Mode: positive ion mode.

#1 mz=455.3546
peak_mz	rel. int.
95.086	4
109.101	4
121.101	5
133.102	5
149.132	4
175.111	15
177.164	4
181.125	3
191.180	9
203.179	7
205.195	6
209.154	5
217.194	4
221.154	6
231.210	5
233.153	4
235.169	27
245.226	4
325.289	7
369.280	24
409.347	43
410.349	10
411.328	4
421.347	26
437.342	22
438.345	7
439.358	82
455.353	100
The ion is C30H47O3+. RT = 858 s.
Peak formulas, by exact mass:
95.086 C7H11+
109.101 C8H13+
175.111 C12H15O+
177.164 C13H21+
205.195 C15H25+
209.154 C13H21O2+
217.194 C16H25+
221.154 C14H21O2+
231.210 C17H27+
233.153 C15H21O2+
235.169 C15H23O2+
245.226 C18H29+
325.289 C24H37+ (loss of C6H10O3)
369.280 C25H37O2+ (loss of C5H10O)
409.347 C29H45O+ (loss of CH2O2)
411.328 C28H43O2+ (loss of C2H4O)
437.342 C30H45O2+ (loss of H2O)
455.353 precursor

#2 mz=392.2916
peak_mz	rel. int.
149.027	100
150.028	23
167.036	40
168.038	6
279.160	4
Ion formula probably C22H38N3O3+. The call may need more than this one scan. RT = 861 s

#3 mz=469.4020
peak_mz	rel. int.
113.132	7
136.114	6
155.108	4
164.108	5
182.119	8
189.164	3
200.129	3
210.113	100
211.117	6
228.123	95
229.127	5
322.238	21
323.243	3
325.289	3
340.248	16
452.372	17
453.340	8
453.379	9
Ion formula probably C27H53N2O4+. A better scan would help confirm this. RT = 863 s.
Peak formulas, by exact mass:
113.132 C8H17+
210.113 C11H16NO3+
228.123 C11H18NO4+
340.248 C19H34NO4+ (loss of C8H19N)
452.372 C27H50NO4+ (loss of NH3)

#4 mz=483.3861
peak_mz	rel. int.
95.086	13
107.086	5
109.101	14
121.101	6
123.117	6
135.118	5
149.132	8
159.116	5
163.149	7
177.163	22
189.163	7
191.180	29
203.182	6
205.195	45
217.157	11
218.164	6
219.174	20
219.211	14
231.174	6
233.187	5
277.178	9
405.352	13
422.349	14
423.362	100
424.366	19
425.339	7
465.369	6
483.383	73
Ion C32H51O3+, likely [M+H]+ of C32H50O3; structure open. RT = 866 s.
Peak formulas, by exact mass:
95.086 C7H11+
107.086 C8H11+
109.101 C8H13+
159.116 C12H15+
177.163 C13H21+
205.195 C15H25+
217.157 C15H21O+
219.174 C15H23O+
219.211 C16H27+
231.174 C16H23O+
405.352 C30H45+ (loss of C2H6O3)
423.362 C30H47O+ (loss of C2H4O2)
425.339 C29H45O2+ (loss of C3H6O)
483.383 precursor

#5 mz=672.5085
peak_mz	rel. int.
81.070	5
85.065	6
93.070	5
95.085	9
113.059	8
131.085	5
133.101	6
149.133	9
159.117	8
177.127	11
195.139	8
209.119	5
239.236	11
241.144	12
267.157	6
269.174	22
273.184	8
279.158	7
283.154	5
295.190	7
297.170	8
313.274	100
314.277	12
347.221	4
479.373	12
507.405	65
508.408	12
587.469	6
Candidate ion formulas, none certain: C37H70NO9+ (score 0.61, explains 91%). If C37H70NO9+: assigned ions: 507.405 C31H55O5+, 479.373 C29H51O5+, 347.221 C21H31O4+, 313.274 C19H37O3+, 297.170 C16H25O5+, 295.190 C17H27O4+, 283.154 C15H23O5+, 279.158 C16H23O4+, 273.184 C18H25O2+, 269.174 C15H25O4+, 267.157 C15H23O4+, 241.144 C13H21O4+, 239.236 C16H31O+, 195.139 C12H19O2+, 177.127 C12H17O+, 159.117 C12H15+, 131.085 C10H11+, 113.059 C6H9O2+, 95.085 C7H11+, 93.070 C7H9+, 85.065 C5H9O+, 81.070 C6H9+. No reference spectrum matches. RT = 866 s

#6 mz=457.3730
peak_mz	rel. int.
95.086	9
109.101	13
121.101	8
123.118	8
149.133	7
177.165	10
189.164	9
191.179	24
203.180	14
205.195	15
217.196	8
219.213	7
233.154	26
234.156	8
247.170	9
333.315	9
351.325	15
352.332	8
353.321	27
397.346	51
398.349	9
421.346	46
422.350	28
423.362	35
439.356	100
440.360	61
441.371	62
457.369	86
By mass alone: 109.101 C8H13+, 95.086 C7H11+. Formula: undetermined. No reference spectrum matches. RT = 866 s

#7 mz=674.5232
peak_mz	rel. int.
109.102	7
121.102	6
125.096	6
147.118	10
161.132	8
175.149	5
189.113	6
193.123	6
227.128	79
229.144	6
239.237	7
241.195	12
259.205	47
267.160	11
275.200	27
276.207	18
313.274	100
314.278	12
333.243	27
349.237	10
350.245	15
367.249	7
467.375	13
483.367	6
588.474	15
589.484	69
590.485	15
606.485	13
By mass alone: 109.102 C8H13+. Formula: undetermined. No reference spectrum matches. RT = 878 s

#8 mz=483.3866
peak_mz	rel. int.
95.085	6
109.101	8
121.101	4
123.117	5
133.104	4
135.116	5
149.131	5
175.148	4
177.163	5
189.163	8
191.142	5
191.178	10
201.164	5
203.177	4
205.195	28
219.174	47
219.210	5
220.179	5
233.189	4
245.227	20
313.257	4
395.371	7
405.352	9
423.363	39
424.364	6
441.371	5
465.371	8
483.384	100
Ion C32H51O3+, likely [M+H]+ of C32H50O3; structure open. RT = 880 s.
Peak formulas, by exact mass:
95.085 C7H11+
109.101 C8H13+
177.163 C13H21+
191.142 C13H19O+
201.164 C15H21+
205.195 C15H25+
219.174 C15H23O+
219.210 C16H27+
233.189 C16H25O+
245.227 C18H29+
405.352 C30H45+ (loss of C2H6O3)
423.363 C30H47O+ (loss of C2H4O2)
441.371 C30H49O2+ (loss of C2H2O)
465.371 C32H49O2+ (loss of H2O)
483.384 precursor

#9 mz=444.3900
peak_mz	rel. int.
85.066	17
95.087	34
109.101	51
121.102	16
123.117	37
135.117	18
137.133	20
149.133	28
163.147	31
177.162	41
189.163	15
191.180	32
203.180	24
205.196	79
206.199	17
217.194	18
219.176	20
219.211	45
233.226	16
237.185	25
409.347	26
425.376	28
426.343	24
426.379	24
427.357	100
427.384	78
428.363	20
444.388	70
Mass differences fit H2O to 426.379. By mass alone: 137.133 C10H17+, 109.101 C8H13+, 85.066 C5H9O+. Formula: undetermined. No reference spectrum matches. RT = 880 s

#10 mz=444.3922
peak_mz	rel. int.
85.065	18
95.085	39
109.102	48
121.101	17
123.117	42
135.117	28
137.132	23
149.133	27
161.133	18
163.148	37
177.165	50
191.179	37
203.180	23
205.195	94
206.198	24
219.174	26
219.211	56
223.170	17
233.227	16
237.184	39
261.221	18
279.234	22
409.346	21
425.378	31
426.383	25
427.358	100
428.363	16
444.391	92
Ion formula probably C30H51O2+. What was isolated is the M+1 isotope of that ion. RT = 882 s

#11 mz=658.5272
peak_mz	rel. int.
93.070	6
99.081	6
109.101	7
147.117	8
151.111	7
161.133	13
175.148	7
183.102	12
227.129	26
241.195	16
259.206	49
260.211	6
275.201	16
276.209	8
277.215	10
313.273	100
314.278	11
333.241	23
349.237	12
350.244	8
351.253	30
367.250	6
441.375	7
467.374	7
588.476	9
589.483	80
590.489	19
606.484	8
Candidate ion formulas, none certain: C37H72NO8+ (score 0.63, explains 96%). If C37H72NO8+: fragment formulas: 467.374 C28H51O5+, 351.253 C21H35O4+, 349.237 C21H33O4+, 333.241 C21H33O3+, 313.273 C19H37O3+, 277.215 C18H29O2+, 275.201 C18H27O2+, 259.206 C18H27O+, 241.195 C18H25+, 227.129 C12H19O4+, 183.102 C10H15O3+, 151.111 C10H15O+, 147.117 C11H15+, 109.101 C8H13+, 99.081 C6H11O+, 93.070 C7H9+. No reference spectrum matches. RT = 887 s

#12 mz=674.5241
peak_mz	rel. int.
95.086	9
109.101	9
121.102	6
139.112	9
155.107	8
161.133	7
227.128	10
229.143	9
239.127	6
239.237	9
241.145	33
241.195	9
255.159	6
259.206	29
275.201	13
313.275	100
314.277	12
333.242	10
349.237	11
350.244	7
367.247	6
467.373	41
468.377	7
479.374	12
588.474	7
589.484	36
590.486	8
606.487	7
By mass alone: 155.107 C9H15O2+, 139.112 C9H15O+, 109.101 C8H13+, 95.086 C7H11+. Formula: undetermined. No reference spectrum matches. RT = 889 s

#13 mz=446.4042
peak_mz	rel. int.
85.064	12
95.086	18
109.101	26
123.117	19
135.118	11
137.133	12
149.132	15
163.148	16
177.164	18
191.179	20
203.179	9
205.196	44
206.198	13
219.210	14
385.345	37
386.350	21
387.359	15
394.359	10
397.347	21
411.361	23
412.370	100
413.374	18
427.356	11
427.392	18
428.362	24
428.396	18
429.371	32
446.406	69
By mass alone: 137.133 C10H17+, 109.101 C8H13+, 95.086 C7H11+. Formula: undetermined. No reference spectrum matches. RT = 892 s

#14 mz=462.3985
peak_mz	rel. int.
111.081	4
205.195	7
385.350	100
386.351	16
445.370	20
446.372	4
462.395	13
Ion formula probably C29H52NO3+. A better scan would help confirm this. RT = 893 s

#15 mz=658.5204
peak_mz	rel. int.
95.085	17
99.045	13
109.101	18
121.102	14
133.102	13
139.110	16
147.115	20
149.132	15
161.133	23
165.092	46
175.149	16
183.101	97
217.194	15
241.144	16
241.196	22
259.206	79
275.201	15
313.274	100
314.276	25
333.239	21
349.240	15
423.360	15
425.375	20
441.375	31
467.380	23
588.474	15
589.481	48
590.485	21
By mass alone: 109.101 C8H13+, 99.045 C5H7O2+, 95.085 C7H11+. Formula: undetermined. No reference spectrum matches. RT = 895 s

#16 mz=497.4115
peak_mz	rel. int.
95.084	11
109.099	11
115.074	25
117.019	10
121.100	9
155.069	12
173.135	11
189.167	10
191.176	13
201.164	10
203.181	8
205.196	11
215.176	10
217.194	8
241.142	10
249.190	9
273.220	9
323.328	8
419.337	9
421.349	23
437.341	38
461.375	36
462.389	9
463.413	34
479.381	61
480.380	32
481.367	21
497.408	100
Ion formula probably C32H53N2O2+. Another ion of the same compound would help confirm this. RT = 905 s

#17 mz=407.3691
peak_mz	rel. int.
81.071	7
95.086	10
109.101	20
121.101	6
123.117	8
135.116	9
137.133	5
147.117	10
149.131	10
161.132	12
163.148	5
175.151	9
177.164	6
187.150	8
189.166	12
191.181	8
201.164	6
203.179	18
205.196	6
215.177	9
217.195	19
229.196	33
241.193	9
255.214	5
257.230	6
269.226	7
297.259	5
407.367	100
Ion C30H47+, likely [M+H-2H2O]+ of C30H50O2; structure open. A better scan would help confirm this. RT = 916 s.
Peak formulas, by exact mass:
95.086 C7H11+
109.101 C8H13+
137.133 C10H17+
147.117 C11H15+
177.164 C13H21+
201.164 C15H21+
205.196 C15H25+
217.195 C16H25+ (loss of C14H22)
229.196 C17H25+ (loss of C13H22)
269.226 C20H29+ (loss of C10H18)
297.259 C22H33+ (loss of C8H14)
407.367 precursor

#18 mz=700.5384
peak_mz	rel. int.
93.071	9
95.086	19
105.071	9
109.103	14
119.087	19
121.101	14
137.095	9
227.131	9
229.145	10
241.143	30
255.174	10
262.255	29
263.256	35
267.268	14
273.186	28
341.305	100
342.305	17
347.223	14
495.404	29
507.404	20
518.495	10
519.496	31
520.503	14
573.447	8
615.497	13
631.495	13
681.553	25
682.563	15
By mass alone: 95.086 C7H11+, 93.071 C7H9+. Formula: undetermined. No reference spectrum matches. RT = 919 s

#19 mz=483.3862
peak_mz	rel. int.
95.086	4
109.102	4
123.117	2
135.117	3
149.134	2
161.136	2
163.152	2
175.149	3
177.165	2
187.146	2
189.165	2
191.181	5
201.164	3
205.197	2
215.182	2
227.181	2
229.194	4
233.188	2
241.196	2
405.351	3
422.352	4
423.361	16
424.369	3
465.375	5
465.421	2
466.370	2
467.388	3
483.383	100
Ion C32H51O3+, likely [M+H]+ of C32H50O3; structure open. Class: Prenol lipids. RT = 920 s.
Peak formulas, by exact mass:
95.086 C7H11+
177.165 C13H21+
201.164 C15H21+
229.194 C17H25+
241.196 C18H25+
405.351 C30H45+ (loss of C2H6O3)
422.352 C30H46O+•
423.361 C30H47O+ (loss of C2H4O2)
424.369 C30H48O+•
465.375 C32H49O2+ (loss of H2O)
483.383 precursor

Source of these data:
Source given for the study: eudicotyledons
MS platform: Maxis II q-TOF
Preparation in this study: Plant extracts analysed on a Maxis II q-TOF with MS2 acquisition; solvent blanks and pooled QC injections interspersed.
Dataset: Various plant parts
MassIVE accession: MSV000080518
